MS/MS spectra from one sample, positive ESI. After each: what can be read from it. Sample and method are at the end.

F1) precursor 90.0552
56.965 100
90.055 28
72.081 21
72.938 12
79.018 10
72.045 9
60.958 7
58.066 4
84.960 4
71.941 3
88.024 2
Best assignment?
Tentative composition C3H8NO2+. Much of the strong signal is not assigned to this ion. RT 80 s.

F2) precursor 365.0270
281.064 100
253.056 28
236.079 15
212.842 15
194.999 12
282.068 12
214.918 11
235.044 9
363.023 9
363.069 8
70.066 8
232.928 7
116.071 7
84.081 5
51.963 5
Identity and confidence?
Small ions: 116.071 C5H10NO2+, 84.081 C5H10N+, 70.066 C4H8N+. RT 80 s.

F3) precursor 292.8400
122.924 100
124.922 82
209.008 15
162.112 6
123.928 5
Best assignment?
Likely inorganic or metal-containing ion. RT 79 s.

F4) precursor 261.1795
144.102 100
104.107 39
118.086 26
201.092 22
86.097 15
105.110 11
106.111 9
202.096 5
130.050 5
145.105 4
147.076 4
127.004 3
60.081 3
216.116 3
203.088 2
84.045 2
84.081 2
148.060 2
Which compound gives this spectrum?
Tentative composition C12H25N2O4+. RT 90 s.
Peak assignments: m/z 147.076 C5H11N2O3+; m/z 144.102 C7H14NO2+; m/z 130.050 C5H8NO3+; m/z 118.086 C5H12NO2+; m/z 104.107 C5H14NO+; m/z 86.097 C5H12N+

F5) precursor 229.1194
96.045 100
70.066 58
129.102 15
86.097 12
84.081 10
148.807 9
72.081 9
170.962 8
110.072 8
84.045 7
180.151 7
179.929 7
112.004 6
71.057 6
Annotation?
Small ions: 129.102 C6H13N2O+, 96.045 C5H6NO+, 86.097 C5H12N+, 84.081 C5H10N+, 84.045 C4H6NO+, 72.081 C4H10N+, 70.066 C4H8N+. Possible markers: 70.066 (proline immonium). RT 81 s.

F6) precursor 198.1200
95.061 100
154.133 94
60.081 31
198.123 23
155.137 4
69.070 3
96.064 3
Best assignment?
Small ions: 60.081 C3H10N+. RT 83 s.

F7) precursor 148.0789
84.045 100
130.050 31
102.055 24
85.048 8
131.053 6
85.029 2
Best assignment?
[M+H]+ of C5H10N2O3, probably Glutamine, NC(=O)CCC(N)C(=O)O. Likely class: Carboxylic acids and derivatives. What was isolated is the M+1 isotope of that ion. RT 88 s.

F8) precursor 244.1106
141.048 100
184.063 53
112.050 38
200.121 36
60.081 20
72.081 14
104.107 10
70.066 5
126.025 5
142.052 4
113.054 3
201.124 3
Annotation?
Tentatively S-methyl-ergothioneine, CSc1ncc(CC(C(=O)[O-])[N+](C)(C)C)[nH]1 (C10H17N3O2S, [M+H]+). Likely class: Carboxylic acids and derivatives. RT 95 s.
Ranked candidates for C10H17N3O2S [M+H]+: S-methyl-ergothioneine, CSc1ncc(CC(C(=O)[O-])[N+](C)(C)C)[nH]1 (0.69); other (0.31)
Peak assignments: m/z 200.121 C9H18N3S+; m/z 141.048 C6H9N2S+; m/z 112.050 C4H6N3O+; m/z 104.107 C5H14NO+; m/z 72.081 C4H10N+; m/z 70.066 C4H8N+; m/z 60.081 C3H10N+

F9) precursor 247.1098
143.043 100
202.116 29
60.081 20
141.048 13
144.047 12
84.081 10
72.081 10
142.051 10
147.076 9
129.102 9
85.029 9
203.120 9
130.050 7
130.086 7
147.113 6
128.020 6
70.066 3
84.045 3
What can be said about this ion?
Tentative composition C10H19N2O3S+. This spectrum alone may not be enough to confirm it. Much of the strong signal is not assigned to this ion. RT 80 s.

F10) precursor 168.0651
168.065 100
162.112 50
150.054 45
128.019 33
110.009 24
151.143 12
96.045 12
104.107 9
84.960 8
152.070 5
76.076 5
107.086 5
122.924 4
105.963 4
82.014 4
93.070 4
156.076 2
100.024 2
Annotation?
Tentative composition C8H10NO3+. RT 81 s.

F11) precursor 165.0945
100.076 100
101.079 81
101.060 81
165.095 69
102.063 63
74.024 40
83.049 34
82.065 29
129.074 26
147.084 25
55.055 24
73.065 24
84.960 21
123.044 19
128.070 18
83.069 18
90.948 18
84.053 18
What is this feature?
C6H14NO4+; most likely C6H13NO4 as [M+H]+. No structure assigned. Likely class: Carboxylic acids and derivatives. What was isolated is the M+1 isotope of that ion. RT 84 s.

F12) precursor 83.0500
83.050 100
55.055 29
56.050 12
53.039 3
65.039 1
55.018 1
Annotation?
Losses from the precursor: CO to 55.055, CH2O to 53.039. Small ions: 55.055 C4H7+, 53.039 C4H5+. RT 97 s.

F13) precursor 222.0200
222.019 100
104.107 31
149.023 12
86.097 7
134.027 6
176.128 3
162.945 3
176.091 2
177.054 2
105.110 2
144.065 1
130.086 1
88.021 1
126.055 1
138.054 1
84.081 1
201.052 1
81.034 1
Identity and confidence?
Tentative composition C5H13KNO4S+. Another ion of the same compound would help confirm this. RT 89 s.

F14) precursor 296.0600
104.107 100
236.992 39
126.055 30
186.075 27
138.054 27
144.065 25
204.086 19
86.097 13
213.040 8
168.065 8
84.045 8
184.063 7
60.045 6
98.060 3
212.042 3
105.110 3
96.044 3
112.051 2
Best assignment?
Small ions: 144.065 C6H10NO3+, 86.097 C5H12N+, 84.045 C4H6NO+, 60.045 C2H6NO+. RT 96 s.

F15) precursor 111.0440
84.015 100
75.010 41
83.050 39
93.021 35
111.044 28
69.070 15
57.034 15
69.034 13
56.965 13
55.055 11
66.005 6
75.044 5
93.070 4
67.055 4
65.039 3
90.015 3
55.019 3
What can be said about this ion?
The ion is C6H7O2+. Possibly formed in the source. Much of the strong signal is not assigned to this ion. RT 98 s.

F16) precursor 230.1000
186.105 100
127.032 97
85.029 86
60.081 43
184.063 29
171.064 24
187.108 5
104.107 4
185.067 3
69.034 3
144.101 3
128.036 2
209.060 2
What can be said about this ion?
Small ions: 60.081 C3H10N+. RT 93 s.

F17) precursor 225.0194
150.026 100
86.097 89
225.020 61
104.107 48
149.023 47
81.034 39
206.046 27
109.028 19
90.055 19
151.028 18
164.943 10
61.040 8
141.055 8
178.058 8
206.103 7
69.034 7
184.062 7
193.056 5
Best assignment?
Small ions: 90.055 C3H8NO2+, 69.034 C4H5O+. RT 94 s.

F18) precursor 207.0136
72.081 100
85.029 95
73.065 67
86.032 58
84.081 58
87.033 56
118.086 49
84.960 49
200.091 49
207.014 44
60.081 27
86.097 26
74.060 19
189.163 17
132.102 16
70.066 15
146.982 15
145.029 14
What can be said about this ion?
Tentative composition C5H9KN2NaO3+. Another ion of the same compound would help confirm this. Much of the strong signal is not assigned to this ion. RT 86 s.

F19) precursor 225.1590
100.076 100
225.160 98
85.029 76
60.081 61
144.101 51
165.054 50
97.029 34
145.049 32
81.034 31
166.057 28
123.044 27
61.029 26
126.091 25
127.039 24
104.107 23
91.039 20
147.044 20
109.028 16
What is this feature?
Tentative formulas, best first: C12H21N2O2+, score 0.34. Small ions: 109.028 C6H5O2+, 104.107 C5H14NO+, 100.076 C5H10NO+, 97.029 C5H5O2+, 85.029 C4H5O2+, 81.034 C5H5O+, 61.029 C2H5O2+, 60.081 C3H10N+. Possible markers: 104.107 (choline), 85.029 (the acylcarnitine marker). RT 100 s.

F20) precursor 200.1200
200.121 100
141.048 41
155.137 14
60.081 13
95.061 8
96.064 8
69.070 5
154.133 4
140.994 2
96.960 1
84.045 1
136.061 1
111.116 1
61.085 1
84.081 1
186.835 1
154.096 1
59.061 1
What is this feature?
Losses from the precursor: C3H9N to 141.048. Small ions: 154.133 C8H16N3+, 95.061 C5H7N2+, 69.070 C5H9+, 60.081 C3H10N+. RT 78 s.

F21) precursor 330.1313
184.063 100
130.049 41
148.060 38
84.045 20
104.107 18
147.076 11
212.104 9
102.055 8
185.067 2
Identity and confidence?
Small ions: 147.076 C5H11N2O3+, 130.049 C5H8NO3+, 104.107 C5H14NO+, 102.055 C4H8NO2+, 84.045 C4H6NO+. Possible markers: 104.107 (choline), 84.045 (glutamate or glutamine fragment). RT 89 s.

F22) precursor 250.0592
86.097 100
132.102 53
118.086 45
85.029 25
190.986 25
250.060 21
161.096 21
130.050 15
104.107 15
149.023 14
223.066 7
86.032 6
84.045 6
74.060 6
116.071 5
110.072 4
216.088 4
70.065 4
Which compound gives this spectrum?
Tentative composition C7H18KNO4P+. Another ion of the same compound would help confirm this. RT 90 s.
Peak assignments: m/z 250.060 C7H18KNO4P+ (precursor); m/z 190.986 C4H9KO4P+; m/z 104.107 C5H14NO+; m/z 86.097 C5H12N+; m/z 84.045 C4H6NO+; m/z 74.060 C3H8NO+

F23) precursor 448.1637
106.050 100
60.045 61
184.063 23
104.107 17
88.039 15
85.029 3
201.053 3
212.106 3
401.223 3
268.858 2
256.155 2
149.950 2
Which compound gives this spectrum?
Small ions: 106.050 C3H8NO3+, 104.107 C5H14NO+, 88.039 C3H6NO2+, 60.045 C2H6NO+. Possible markers: 104.107 (choline). RT 97 s.

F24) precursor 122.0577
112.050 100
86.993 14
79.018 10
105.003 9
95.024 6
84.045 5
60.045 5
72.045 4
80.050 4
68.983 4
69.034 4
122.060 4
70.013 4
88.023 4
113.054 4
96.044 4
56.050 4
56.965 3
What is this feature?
Small ions: 84.045 C4H6NO+, 60.045 C2H6NO+. RT 87 s.

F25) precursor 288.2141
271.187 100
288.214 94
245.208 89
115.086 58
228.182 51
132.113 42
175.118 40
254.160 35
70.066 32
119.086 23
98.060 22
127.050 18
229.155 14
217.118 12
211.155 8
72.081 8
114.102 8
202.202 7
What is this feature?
C11H26N7O2+; most likely C11H25N7O2 as [M+H]+. No structure assigned. Likely class: Carboxylic acids and derivatives. RT 82 s.
Peak assignments: m/z 288.214 C11H26N7O2+ (precursor); m/z 271.187 C11H23N6O2+; m/z 245.208 C10H25N6O+; m/z 228.182 C10H22N5O+; m/z 211.155 C10H19N4O+; m/z 202.202 C9H24N5+; m/z 175.118 C6H15N4O2+; m/z 132.113 C5H14N3O+; m/z 127.050 C5H7N2O2+; m/z 115.086 C5H11N2O+; m/z 114.102 C5H12N3+; m/z 98.060 C5H8NO+; m/z 72.081 C4H10N+; m/z 70.066 C4H8N+

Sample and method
Listed for the study as a whole: Bacteria, Fungi
Instrument: Q Exactive Plus
Sample: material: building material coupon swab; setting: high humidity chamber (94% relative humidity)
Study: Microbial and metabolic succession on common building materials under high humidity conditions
Keywords: metabolomics, built environment
MassIVE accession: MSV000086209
